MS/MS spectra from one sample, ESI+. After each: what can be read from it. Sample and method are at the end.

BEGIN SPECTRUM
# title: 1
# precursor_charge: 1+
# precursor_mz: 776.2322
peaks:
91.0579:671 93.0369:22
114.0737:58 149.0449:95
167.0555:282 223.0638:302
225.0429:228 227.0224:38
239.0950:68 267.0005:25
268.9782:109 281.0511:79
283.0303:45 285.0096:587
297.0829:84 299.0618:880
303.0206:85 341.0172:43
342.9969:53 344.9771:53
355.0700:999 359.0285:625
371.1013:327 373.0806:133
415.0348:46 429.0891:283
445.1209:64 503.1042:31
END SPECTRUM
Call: Reads as siloxane background ion. It comes off at 753 s.

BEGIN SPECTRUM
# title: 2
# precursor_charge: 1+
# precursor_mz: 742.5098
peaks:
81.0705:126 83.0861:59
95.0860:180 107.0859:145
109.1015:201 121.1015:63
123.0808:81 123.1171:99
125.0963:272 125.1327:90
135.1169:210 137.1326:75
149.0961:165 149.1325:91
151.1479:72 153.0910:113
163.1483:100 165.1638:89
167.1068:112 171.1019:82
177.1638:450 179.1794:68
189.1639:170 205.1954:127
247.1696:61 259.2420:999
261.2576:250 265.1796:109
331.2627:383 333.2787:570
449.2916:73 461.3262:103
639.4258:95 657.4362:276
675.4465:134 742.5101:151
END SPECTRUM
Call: [M+NH4]+ of C40H68O11; a weak lead is Nigericin, COC1CC(CC2CCC(C)C(C(C)C(=O)O)O2)OC2(OC(C)(C3CCC(C)(C4OC(C5OC(O)(CO)C(C)CC5C)CC4C)O3)CC2C)C1C or something close to it. It comes off at 755 s.
Peaks: 81.0705 = C6H9+ | 83.0861 = C6H11+ | 95.0860 = C7H11+ | 107.0859 = C8H11+ | 109.1015 = C8H13+ | 121.1015 = C9H13+ | 123.0808 = C8H11O+ | 123.1171 = C9H15+ | 125.0963 = C8H13O+ | 125.1327 = C9H17+ | 135.1169 = C10H15+ | 137.1326 = C10H17+ | 149.0961 = C10H13O+ | 149.1325 = C11H17+ | 151.1479 = C11H19+ | 153.0910 = C9H13O2+ | 163.1483 = C12H19+ | 165.1638 = C12H21+ | 167.1068 = C10H15O2+ | 171.1019 = C9H15O3+ | 177.1638 = C13H21+ | 179.1794 = C13H23+ | 189.1639 = C14H21+ | 205.1954 = C15H25+ | 247.1696 = C16H23O2+ | 259.2420 = C19H31+ | 261.2576 = C19H33+ | 333.2787 = C22H37O2+ | 449.2916 = C26H41O6+ | 461.3262 = C28H45O5+ | 639.4258 = C39H59O7+ | 657.4362 = C39H61O8+ | 675.4465 = C39H63O9+ | 742.5101 = C40H72NO11+ precursor
Candidates for C40H68O11 [M+NH4]+, with the chance of each: Nigericin, COC1CC(CC2CCC(C)C(C(C)C(=O)O)O2)OC2(OC(C)(C3CCC(C)(C4OC(C5OC(O)(CO)C(C)CC5C)CC4C)O3)CC2C)C1C 17% | Abierixin, COC1CC(CC(O)CCC(C)C=C(C)C(=O)O)OC2(OC(C)(C3CCC(C)(C4OC(C5OC(O)(CO)C(C)CC5C)CC4C)O3)CC2C)C1C 6% | CC1CC(C)C(O)(CO)OC1C1CC(C)C(C2(C)CCC(C3(C)CC(C)C4(OC(CC5CCC(C)C(C(C)C(=O)O)O5)CC(CO)C4C)O3)O2)O1 3% | not listed 74%

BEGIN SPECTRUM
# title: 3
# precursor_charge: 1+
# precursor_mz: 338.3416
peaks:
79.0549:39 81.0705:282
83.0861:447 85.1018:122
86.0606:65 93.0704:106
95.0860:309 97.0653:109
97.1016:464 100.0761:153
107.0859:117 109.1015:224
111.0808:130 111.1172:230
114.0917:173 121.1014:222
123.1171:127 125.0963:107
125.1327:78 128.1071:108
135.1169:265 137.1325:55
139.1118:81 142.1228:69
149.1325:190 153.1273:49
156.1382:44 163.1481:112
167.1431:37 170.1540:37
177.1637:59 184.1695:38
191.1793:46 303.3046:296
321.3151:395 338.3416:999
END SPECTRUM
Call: C22H44NO+; most likely C22H43NO as [M+H]+. No structure assigned. Class: Fatty Acyls. It comes off at 757 s.
Peaks: 79.0549 = C6H7+ | 81.0705 = C6H9+ | 83.0861 = C6H11+ | 85.1018 = C6H13+ | 86.0606 = C4H8NO+ | 93.0704 = C7H9+ | 95.0860 = C7H11+ | 97.0653 = C6H9O+ | 97.1016 = C7H13+ | 100.0761 = C5H10NO+ | 107.0859 = C8H11+ | 109.1015 = C8H13+ | 111.0808 = C7H11O+ | 111.1172 = C8H15+ | 114.0917 = C6H12NO+ | 121.1014 = C9H13+ | 123.1171 = C9H15+ | 125.0963 = C8H13O+ | 125.1327 = C9H17+ | 128.1071 = C7H14NO+ | 135.1169 = C10H15+ | 137.1325 = C10H17+ | 139.1118 = C9H15O+ | 142.1228 = C8H16NO+ | 149.1325 = C11H17+ | 153.1273 = C10H17O+ | 156.1382 = C9H18NO+ | 163.1481 = C12H19+ | 167.1431 = C11H19O+ | 170.1540 = C10H20NO+ | 177.1637 = C13H21+ | 184.1695 = C11H22NO+ | 303.3046 = C22H39+ | 321.3151 = C22H41O+ | 338.3416 = C22H44NO+ precursor
